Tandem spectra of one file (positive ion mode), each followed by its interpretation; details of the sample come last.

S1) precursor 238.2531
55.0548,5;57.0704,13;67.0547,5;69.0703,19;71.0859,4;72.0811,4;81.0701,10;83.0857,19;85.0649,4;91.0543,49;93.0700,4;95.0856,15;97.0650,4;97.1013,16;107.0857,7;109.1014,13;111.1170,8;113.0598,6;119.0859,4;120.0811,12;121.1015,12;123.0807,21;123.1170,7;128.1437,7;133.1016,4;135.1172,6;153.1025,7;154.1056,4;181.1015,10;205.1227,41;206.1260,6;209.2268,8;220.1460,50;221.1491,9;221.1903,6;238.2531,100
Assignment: Composition C16H32N+; not identified further. Another ion of the same compound would help confirm this. Elutes at 4.4 min.

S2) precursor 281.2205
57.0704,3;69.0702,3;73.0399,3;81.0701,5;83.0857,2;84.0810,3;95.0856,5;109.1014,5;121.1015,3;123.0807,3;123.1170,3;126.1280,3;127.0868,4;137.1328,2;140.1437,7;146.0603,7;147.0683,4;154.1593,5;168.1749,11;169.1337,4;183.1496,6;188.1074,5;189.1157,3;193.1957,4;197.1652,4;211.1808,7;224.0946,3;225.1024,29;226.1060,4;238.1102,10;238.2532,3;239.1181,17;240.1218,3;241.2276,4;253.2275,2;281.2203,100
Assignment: C14H30N2NaO2+; most likely C14H30N2O2 as [M+Na]+. No structure assigned. Another ion of the same compound would help confirm this. Confidence 0.92. Elutes at 4.4 min.
Peak formulas, by exact mass: 57.0704 C4H9+; 69.0702 C5H9+; 73.0399 C2H5N2O+; 81.0701 C6H9+; 83.0857 C6H11+; 84.0810 C5H10N+; 95.0856 C7H11+; 109.1014 C8H13+; 123.0807 C8H11O+; 126.1280 C8H16N+; 127.0868 C6H11N2O+; 137.1328 C10H17+; 140.1437 C9H18N+; 154.1593 C10H20N+; 168.1749 C11H22N+; 169.1337 C9H17N2O+; 183.1496 C10H19N2O+ (loss of C4H11NaO); 193.1957 C14H25+ (loss of H5N2NaO2); 197.1652 C11H21N2O+ (loss of C3H9NaO); 211.1808 C12H23N2O+ (loss of C2H7NaO); 241.2276 C14H29N2O+ (loss of HNaO); 281.2203 C14H30N2NaO2+ (precursor)

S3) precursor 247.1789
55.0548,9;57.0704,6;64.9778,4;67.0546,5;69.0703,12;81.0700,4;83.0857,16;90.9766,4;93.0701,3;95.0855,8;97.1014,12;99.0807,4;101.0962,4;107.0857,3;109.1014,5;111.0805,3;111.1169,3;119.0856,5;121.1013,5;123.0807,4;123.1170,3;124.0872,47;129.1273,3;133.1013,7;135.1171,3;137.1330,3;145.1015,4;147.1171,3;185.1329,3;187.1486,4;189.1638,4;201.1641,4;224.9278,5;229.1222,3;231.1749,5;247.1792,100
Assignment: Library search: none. No confident formula. Low-mass fragments fit 147.1171 C11H15+, 145.1015 C11H13+, 137.1330 C10H17+, 135.1171 C10H15+, 133.1013 C10H13+, 119.0856 C9H11+, 111.1169 C8H15+, 109.1014 C8H13+, 107.0857 C8H11+, 97.1014 C7H13+, 95.0855 C7H11+, 93.0701 C7H9+, 83.0857 C6H11+, 81.0700 C6H9+, 69.0703 C5H9+, 67.0546 C5H7+, 57.0704 C4H9+, 55.0548 C4H7+. Elutes at 4.4 min.

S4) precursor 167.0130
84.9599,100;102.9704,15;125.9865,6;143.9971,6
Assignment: Reads as calcium adduct ion (CaC5H7N2O2+). Confidence 0.89. Elutes at 4.4 min.

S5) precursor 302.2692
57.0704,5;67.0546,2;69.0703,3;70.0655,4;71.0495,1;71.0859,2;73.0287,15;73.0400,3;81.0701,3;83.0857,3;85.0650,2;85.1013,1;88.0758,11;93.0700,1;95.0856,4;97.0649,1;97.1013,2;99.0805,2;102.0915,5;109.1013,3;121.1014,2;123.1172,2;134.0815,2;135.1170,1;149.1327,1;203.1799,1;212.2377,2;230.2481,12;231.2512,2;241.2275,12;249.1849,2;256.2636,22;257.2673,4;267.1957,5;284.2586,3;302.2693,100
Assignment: C17H36NO3+; most likely C17H35NO3 as [M+H]+. No structure assigned. Confidence 0.84. Elutes at 4.4 min.
Peak formulas, by exact mass: 57.0704 C4H9+; 67.0546 C5H7+; 69.0703 C5H9+; 70.0655 C4H8N+; 71.0495 C4H7O+; 71.0859 C5H11+; 73.0287 C3H5O2+; 81.0701 C6H9+; 83.0857 C6H11+; 85.0650 C5H9O+; 85.1013 C6H13+; 88.0758 C4H10NO+; 93.0700 C7H9+; 95.0856 C7H11+; 97.0649 C6H9O+; 97.1013 C7H13+; 99.0805 C6H11O+; 102.0915 C5H12NO+; 109.1013 C8H13+; 134.0815 C5H12NO3+; 135.1170 C10H15+; 149.1327 C11H17+; 203.1799 C15H23+ (loss of C2H13NO3); 212.2377 C14H30N+ (loss of C3H6O3); 230.2481 C14H32NO+ (loss of C3H4O2); 256.2636 C16H34NO+ (loss of CH2O2); 284.2586 C17H34NO2+ (loss of H2O); 302.2693 C17H36NO3+ (precursor)

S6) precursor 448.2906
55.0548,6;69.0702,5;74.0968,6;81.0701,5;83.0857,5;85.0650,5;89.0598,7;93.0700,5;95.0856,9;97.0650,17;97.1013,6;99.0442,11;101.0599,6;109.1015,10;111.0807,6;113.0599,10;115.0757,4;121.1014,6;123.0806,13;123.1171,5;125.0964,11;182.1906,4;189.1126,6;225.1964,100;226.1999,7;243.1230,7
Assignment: Composition C22H42NO8+; not identified further. Some main peaks are unassigned, so the spectrum may be mixed. Elutes at 4.4 min.

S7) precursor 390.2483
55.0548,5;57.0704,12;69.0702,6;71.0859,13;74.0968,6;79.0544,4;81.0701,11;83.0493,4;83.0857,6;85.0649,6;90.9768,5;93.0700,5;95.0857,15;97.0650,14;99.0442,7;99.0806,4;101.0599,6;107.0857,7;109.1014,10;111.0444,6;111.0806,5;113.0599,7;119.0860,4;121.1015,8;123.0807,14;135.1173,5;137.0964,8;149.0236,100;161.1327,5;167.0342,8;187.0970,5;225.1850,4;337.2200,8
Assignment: Best ion formula, uncertain: C19H36NO7+. This spectrum alone may not be enough to confirm it. Confidence 0.60. Elutes at 4.4 min.
Peak formulas, by exact mass: 55.0548 C4H7+; 57.0704 C4H9+; 69.0702 C5H9+; 71.0859 C5H11+; 74.0968 C4H12N+; 79.0544 C6H7+; 81.0701 C6H9+; 83.0493 C5H7O+; 83.0857 C6H11+; 85.0649 C5H9O+; 93.0700 C7H9+; 95.0857 C7H11+; 97.0650 C6H9O+; 99.0442 C5H7O2+; 99.0806 C6H11O+; 101.0599 C5H9O2+; 107.0857 C8H11+; 109.1014 C8H13+; 111.0444 C6H7O2+; 111.0806 C7H11O+; 113.0599 C6H9O2+; 119.0860 C9H11+; 123.0807 C8H11O+; 135.1173 C10H15+; 137.0964 C9H13O+; 149.0236 C8H5O3+; 161.1327 C12H17+; 167.0342 C8H7O4+; 187.0970 C9H15O4+; 225.1850 C14H25O2+

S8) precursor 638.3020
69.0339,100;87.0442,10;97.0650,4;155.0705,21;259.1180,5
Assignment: Likely CC(O)CC(=O)OC(C)CC(=O)OC(C)CC(=O)OC(C)CC(=O)OC(C)CC(=O)OC(C)CC(=O)OC(C)CC(=O)O (C28H44O15, [M+NH4]+). Class: Carboxylic acids and derivatives. Confidence 0.76. Elutes at 4.4 min.
Peak formulas, by exact mass: 69.0339 C4H5O+; 87.0442 C4H7O2+; 97.0650 C6H9O+; 155.0705 C8H11O3+; 259.1180 C12H19O6+
Candidates for C28H44O15 [M+NH4]+, with the chance of each: CC(O)CC(=O)OC(C)CC(=O)OC(C)CC(=O)OC(C)CC(=O)OC(C)CC(=O)OC(C)CC(=O)OC(C)CC(=O)O (76%); other (24%)

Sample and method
MS platform: Q Exactive
Run type: blank
Dataset: U19 T1000 Serum Untargeted Metabolomics
